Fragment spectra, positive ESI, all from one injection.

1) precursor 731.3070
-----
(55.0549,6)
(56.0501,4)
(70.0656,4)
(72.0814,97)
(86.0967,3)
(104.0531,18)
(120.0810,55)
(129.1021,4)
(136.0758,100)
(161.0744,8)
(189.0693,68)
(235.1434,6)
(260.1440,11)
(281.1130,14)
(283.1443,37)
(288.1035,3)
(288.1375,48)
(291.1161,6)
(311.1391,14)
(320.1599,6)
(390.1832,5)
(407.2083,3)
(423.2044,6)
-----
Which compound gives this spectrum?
Ion formula probably C34H47N6O10S+. Confidence 0.56. RT = 5.4 min.
Chance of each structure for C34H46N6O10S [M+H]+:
- CSCCC(NC(=O)CN)C(=O)NC(Cc1ccc(O)cc1)C(=O)NC(C(=O)NC(CC(=O)O)C(=O)NC(Cc1ccccc1)C(=O)O)C(C)C (in silico) 0.12
- other 0.88
Annotated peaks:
- 55.0549: C4H7+
- 56.0501: C3H6N+
- 70.0656: C4H8N+
- 72.0814: C4H10N+
- 104.0531: C4H10NS+
- 120.0810: C8H10N+
- 129.1021: C6H13N2O+
- 136.0758: C8H10NO+
- 161.0744: C6H13N2OS+
- 189.0693: C7H13N2O2S+
- 423.2044: C23H27N4O4+

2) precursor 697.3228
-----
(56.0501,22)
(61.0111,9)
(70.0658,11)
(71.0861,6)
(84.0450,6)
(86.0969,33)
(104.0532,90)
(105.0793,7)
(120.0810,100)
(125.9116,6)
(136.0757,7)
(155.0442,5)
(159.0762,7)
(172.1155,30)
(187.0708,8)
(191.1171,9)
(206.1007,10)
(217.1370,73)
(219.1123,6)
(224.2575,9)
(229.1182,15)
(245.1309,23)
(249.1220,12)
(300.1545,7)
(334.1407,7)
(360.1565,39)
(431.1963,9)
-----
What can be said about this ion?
Fragments with one fitting formula: 136.0757 C8H10NO+, 120.0810 C8H10N+, 86.0969 C5H12N+, 84.0450 C4H6NO+, 71.0861 C5H11+, 70.0658 C4H8N+, 56.0501 C3H6N+. Commonly read as 120.0810 (phenylalanine immonium), 86.0969 (leucine or isoleucine immonium), though other structures fit. RT = 5.3 min

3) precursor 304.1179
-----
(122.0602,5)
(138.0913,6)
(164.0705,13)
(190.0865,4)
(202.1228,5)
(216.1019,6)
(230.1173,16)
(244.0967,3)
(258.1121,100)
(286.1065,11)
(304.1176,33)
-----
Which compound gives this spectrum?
Ion C16H18NO5+, likely [M+H]+ of C16H17NO5; structure open. RT = 5.2 min

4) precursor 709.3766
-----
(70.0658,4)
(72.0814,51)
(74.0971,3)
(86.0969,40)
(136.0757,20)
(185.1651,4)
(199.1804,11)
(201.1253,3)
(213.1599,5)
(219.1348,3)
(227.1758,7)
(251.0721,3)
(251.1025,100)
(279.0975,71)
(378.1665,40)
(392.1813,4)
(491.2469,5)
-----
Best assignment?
Ion formula probably C33H53N6O11+. Confidence 0.58. RT = 5.5 min.
Chance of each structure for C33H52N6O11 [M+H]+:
- CC(C)CC(NC(=O)C(CC(C)C)NC(=O)C(NC(=O)C(N)CO)C(C)C)C(=O)NC(CC(=O)O)C(=O)NC(Cc1ccc(O)cc1)C(=O)O 0.13
- CCC(C)C(NC(=O)C(NC(=O)C(N)CC(C)C)C(C)C)C(=O)NC(Cc1ccc(O)cc1)C(=O)NC(CC(=O)O)C(=O)NC(CO)C(=O)O (in silico) 0.06
- other 0.81
Annotated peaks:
- 72.0814: C4H10N+
- 86.0969: C5H12N+
- 136.0757: C8H10NO+
- 199.1804: C11H23N2O+
- 213.1599: C11H21N2O2+
- 227.1758: C12H23N2O2+
- 251.1025: C12H15N2O4+
- 279.0975: C13H15N2O5+
- 378.1665: C18H24N3O6+
- 491.2469: C19H35N6O9+

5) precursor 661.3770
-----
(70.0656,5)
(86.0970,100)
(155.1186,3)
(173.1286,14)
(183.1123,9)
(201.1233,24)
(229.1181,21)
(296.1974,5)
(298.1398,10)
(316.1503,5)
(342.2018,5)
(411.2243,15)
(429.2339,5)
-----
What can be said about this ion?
Formula candidates: C29H53N6O11+ (86% of fragment height). Fragments with one fitting formula: 173.1286 C8H17N2O2+, 86.0970 C5H12N+, 70.0656 C4H8N+. Commonly read as 86.0970 (leucine or isoleucine immonium), though other structures fit. RT = 5.2 min

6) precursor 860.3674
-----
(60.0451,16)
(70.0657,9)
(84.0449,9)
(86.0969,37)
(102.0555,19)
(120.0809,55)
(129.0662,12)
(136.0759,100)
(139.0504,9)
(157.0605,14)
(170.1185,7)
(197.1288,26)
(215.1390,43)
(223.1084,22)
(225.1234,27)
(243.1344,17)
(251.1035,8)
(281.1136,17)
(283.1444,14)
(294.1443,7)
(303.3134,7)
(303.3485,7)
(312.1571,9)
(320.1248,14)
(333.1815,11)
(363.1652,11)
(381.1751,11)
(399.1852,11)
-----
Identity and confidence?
Fragments with one fitting formula: 170.1185 C9H16NO2+, 139.0504 C6H7N2O2+, 136.0759 C8H10NO+, 129.0662 C5H9N2O2+, 120.0809 C8H10N+, 102.0555 C4H8NO2+, 86.0969 C5H12N+, 84.0449 C4H6NO+, 70.0657 C4H8N+. Commonly read as 136.0759 (tyrosine immonium), 120.0809 (phenylalanine immonium), 86.0969 (leucine or isoleucine immonium), though other structures fit. RT = 5.3 min

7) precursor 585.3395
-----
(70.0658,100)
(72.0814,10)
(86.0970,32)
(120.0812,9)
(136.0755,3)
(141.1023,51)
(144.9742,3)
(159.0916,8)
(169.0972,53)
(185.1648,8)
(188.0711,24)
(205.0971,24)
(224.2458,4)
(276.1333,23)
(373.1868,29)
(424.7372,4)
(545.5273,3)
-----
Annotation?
Ion C30H45N6O6+, likely [M+H]+ of C30H44N6O6; structure open. Confidence 0.73. RT = 5.5 min.
Chance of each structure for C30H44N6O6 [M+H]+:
- CC(C)CC(N)C(=O)NC(C(=O)N1CCCC1C(=O)NC(C)C(=O)NC(Cc1c[nH]c2ccccc12)C(=O)O)C(C)C (in silico) 0.11
- other 0.89
Annotated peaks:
- 70.0658: C4H8N+
- 72.0814: C4H10N+
- 86.0970: C5H12N+
- 120.0812: C8H10N+
- 141.1023: C7H13N2O+
- 159.0916: C10H11N2+
- 169.0972: C8H13N2O2+
- 185.1648: C10H21N2O+
- 188.0711: C11H10NO2+
- 205.0971: C11H13N2O2+

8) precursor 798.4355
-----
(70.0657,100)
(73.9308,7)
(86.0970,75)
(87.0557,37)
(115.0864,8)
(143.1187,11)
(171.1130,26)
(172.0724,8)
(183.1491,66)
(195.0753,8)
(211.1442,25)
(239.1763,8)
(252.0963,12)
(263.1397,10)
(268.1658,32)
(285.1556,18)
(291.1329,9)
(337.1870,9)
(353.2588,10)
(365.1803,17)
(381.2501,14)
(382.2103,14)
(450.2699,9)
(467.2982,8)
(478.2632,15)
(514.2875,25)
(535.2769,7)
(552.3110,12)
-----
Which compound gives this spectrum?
Fragments with one fitting formula: 172.0724 C6H10N3O3+, 171.1130 C8H15N2O2+, 143.1187 C7H15N2O+, 115.0864 C5H11N2O+, 87.0557 C3H7N2O+, 86.0970 C5H12N+, 70.0657 C4H8N+. Commonly read as 86.0970 (leucine or isoleucine immonium), 70.0657 (proline immonium), though other structures fit. RT = 5.4 min

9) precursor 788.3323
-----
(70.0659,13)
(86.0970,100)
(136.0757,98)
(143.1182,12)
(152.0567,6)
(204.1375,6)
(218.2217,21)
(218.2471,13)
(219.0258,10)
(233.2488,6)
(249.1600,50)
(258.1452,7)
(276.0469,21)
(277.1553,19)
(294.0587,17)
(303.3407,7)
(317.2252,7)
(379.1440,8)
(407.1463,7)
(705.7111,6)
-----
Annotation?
Fragments with one fitting formula: 143.1182 C7H15N2O+, 136.0757 C8H10NO+, 86.0970 C5H12N+. Commonly read as 136.0757 (tyrosine immonium), 86.0970 (leucine or isoleucine immonium), though other structures fit. RT = 5.6 min

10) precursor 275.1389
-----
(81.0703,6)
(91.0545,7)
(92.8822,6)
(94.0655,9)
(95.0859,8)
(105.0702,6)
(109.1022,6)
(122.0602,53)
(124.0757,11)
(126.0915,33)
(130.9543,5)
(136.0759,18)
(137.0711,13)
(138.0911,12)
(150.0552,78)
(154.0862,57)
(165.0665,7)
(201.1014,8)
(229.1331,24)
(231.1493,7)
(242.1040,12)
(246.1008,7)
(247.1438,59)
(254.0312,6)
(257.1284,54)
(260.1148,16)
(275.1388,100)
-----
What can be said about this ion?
Ion C15H19N2O3+, likely [M+H]+ of C15H18N2O3; structure open. Confidence 0.81. RT = 5.4 min.
Annotated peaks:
- 81.0703: C6H9+
- 91.0545: C7H7+
- 94.0655: C6H8N+
- 95.0859: C7H11+
- 105.0702: C8H9+
- 109.1022: C8H13+
- 122.0602: C7H8NO+
- 124.0757: C7H10NO+
- 126.0915: C7H12NO+
- 136.0759: C8H10NO+
- 137.0711: C7H9N2O+
- 138.0911: C8H12NO+
- 150.0552: C8H8NO2+
- 154.0862: C8H12NO2+
- 165.0665: C8H9N2O2+
- 231.1493: C14H19N2O+
- 257.1284: C15H17N2O2+
- 275.1388: C15H19N2O3+ (precursor)

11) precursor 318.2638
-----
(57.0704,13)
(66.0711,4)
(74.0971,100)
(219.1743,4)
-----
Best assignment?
Ion formula probably C17H36NO4+. Confidence 0.90. RT = 5.6 min.
Annotated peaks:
- 57.0704: C4H9+
- 74.0971: C4H12N+

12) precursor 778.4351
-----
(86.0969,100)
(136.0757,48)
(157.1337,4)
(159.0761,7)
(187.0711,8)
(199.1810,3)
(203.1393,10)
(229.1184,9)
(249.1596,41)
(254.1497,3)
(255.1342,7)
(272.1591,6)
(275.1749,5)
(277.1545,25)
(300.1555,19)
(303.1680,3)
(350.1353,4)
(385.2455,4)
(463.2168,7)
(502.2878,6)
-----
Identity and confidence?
Fragments with one fitting formula: 136.0757 C8H10NO+, 86.0969 C5H12N+. Commonly read as 136.0757 (tyrosine immonium), 86.0969 (leucine or isoleucine immonium), though other structures fit. RT = 5.6 min

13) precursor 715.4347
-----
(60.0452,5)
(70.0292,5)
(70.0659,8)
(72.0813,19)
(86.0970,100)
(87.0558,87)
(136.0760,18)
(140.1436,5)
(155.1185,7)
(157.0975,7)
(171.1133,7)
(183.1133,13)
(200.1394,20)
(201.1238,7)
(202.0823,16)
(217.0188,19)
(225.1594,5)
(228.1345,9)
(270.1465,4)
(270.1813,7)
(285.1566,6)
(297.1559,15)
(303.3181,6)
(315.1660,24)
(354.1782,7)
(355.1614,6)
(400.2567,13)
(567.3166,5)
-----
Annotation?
Fragments with one fitting formula: 171.1133 C8H15N2O2+, 157.0975 C7H13N2O2+, 155.1185 C8H15N2O+, 136.0760 C8H10NO+, 87.0558 C3H7N2O+, 86.0970 C5H12N+, 72.0813 C4H10N+. Commonly read as 136.0760 (tyrosine immonium), though other structures fit. RT = 5.4 min

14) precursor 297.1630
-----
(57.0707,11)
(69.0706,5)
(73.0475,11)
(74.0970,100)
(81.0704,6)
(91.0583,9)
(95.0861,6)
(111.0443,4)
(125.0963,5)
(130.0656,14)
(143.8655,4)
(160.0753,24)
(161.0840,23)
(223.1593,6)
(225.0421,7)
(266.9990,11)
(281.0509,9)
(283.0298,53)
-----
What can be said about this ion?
Fragments with one fitting formula: 125.0963 C8H13O+, 95.0861 C7H11+, 81.0704 C6H9+, 74.0970 C4H12N+. RT = 5.4 min

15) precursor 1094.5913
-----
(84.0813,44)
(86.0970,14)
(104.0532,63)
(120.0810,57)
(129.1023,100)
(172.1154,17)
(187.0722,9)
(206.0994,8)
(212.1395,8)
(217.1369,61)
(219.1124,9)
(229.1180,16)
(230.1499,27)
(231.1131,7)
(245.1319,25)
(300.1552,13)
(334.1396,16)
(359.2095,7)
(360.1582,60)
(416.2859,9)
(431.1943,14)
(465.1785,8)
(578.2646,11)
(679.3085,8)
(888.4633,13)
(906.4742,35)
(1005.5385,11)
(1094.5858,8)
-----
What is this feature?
Fragments with one fitting formula: 129.1023 C6H13N2O+, 120.0810 C8H10N+, 86.0970 C5H12N+, 84.0813 C5H10N+. Commonly read as 120.0810 (phenylalanine immonium), 84.0813 (lysine or pipecolate immonium), though other structures fit. RT = 5.4 min

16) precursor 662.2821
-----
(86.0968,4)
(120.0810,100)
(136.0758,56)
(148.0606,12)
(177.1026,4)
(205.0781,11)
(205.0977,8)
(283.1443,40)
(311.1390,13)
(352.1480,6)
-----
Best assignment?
Ion formula probably C34H40N5O9+. Confidence 0.81. RT = 5.5 min.
Annotated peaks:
- 120.0810: C8H10N+
- 136.0758: C8H10NO+
- 148.0606: C5H10NO4+
- 205.0977: C11H13N2O2+
- 283.1443: C17H19N2O2+
- 311.1390: C18H19N2O3+
- 352.1480: C11H22N5O8+

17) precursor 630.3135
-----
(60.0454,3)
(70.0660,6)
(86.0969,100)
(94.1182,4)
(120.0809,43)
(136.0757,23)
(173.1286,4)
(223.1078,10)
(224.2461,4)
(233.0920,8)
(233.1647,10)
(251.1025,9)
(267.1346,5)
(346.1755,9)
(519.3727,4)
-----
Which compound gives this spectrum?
Fragments with one fitting formula: 136.0757 C8H10NO+, 120.0809 C8H10N+, 86.0969 C5H12N+. Commonly read as 136.0757 (tyrosine immonium), 120.0809 (phenylalanine immonium), 86.0969 (leucine or isoleucine immonium), though other structures fit. RT = 5.4 min

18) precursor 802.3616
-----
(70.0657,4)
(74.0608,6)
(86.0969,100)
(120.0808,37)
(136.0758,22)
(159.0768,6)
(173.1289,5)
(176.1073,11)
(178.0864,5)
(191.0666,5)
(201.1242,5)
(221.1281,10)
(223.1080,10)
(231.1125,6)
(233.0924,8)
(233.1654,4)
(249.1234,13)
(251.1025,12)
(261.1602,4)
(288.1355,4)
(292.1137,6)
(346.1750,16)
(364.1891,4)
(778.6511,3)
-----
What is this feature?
Fragments with one fitting formula: 159.0768 C6H11N2O3+, 136.0758 C8H10NO+, 120.0808 C8H10N+, 86.0969 C5H12N+. Commonly read as 136.0758 (tyrosine immonium), 120.0808 (phenylalanine immonium), 86.0969 (leucine or isoleucine immonium), though other structures fit. RT = 5.4 min

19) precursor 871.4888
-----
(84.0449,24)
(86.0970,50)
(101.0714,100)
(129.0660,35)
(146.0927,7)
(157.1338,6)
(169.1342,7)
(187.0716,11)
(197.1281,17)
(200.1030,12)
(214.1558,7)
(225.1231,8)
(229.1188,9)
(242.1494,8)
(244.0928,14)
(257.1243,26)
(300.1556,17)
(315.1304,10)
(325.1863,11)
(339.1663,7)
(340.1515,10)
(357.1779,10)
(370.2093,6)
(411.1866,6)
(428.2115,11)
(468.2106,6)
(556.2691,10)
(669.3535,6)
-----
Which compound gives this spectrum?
Fragments with one fitting formula: 169.1342 C9H17N2O+, 157.1338 C8H17N2O+, 146.0927 C5H12N3O2+, 129.0660 C5H9N2O2+, 101.0714 C4H9N2O+, 86.0970 C5H12N+, 84.0449 C4H6NO+. Commonly read as 86.0970 (leucine or isoleucine immonium), 84.0449 (glutamate or glutamine fragment), though other structures fit. RT = 5.6 min

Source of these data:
Sample origin: Phormidium molle SAG 26.99
Mass spectrometer: Q Exactive HF
Method: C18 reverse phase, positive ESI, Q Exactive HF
Extract: solid-phase extraction of supernatant
Material: culture supernatant (SPE)
Project: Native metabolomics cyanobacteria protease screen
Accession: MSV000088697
